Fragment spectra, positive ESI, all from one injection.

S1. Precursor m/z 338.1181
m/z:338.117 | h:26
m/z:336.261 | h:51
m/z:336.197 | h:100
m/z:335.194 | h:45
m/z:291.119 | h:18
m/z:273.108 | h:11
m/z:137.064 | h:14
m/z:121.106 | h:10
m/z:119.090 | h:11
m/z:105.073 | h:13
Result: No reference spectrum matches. No formula scored well. RT = 4.3 min

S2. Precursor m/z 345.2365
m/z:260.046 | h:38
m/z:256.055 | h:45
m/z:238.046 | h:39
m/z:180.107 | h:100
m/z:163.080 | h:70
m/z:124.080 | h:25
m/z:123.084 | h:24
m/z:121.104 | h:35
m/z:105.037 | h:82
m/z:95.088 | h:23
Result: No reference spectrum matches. No formula scored well. RT = 4.4 min

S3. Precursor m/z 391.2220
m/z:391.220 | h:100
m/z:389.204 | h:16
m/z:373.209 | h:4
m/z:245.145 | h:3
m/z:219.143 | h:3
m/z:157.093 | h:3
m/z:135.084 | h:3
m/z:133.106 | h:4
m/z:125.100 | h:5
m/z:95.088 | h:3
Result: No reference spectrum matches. No formula scored well. Neutral losses: H2O to 373.209. RT = 4.4 min

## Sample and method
Organism: Homo sapiens
Acquired on: impact
Sample: material: Urine; method: C18 RP-UHPLC, positive mode, Bruker Maxis Impact
Title: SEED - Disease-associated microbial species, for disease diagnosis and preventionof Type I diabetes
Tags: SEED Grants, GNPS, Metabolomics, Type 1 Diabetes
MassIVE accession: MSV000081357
